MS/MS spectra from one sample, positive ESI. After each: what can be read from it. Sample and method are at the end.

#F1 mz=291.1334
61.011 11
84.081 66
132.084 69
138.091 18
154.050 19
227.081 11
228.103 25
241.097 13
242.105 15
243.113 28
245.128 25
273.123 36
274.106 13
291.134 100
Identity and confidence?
Ion C15H19N2O4+, likely [M+H]+ of C15H18N2O4; structure open. Confidence 0.72. Collision energy 27.5.
Fragment ions: 84.081 C5H10N+; 138.091 C8H12NO+; 154.050 C7H8NO3+; 227.081 C13H11N2O2+; 228.103 C14H14NO2+; 241.097 C14H13N2O2+; 242.105 C14H14N2O2+•; 243.113 C14H15N2O2+; 245.128 C14H17N2O2+; 273.123 C15H17N2O3+; 291.134 C15H19N2O4+ (precursor)

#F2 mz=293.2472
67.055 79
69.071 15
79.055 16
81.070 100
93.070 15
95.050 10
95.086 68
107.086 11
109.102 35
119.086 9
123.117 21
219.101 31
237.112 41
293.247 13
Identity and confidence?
Tentatively the lipid FA 18:3 methyl ester (C19H32O2, [M+H]+). Confidence 0.57. Collision energy 27.5.
Fragment ions: 67.055 C5H7+; 69.071 C5H9+; 79.055 C6H7+; 81.070 C6H9+; 93.070 C7H9+; 95.050 C6H7O+; 95.086 C7H11+; 107.086 C8H11+; 109.102 C8H13+; 119.086 C9H11+; 123.117 C9H15+; 293.247 C19H33O2+ (precursor)

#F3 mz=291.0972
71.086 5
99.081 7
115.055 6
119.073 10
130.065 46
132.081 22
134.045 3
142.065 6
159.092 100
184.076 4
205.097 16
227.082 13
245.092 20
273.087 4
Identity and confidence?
[M+H]+ of C14H14N2O5; a weak lead is Malonyltryptophan, O=C(O)CC(=O)NC(Cc1c[nH]c2ccccc12)C(=O)O or something close to it. Confidence 0.55. Collision energy 27.5.
Fragment ions: 99.081 C6H11O+; 115.055 C9H7+; 130.065 C9H8N+; 132.081 C9H10N+; 142.065 C10H8N+; 159.092 C10H11N2+; 205.097 C11H13N2O2+; 227.082 C13H11N2O2+; 245.092 C13H13N2O3+; 273.087 C14H13N2O4+

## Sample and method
Organism listed for the study: Passiflora edulis
Acquired on: Q Exactive
Project: Reference metabolome of Passiflora edulis, several tissues, redundant spectra removed
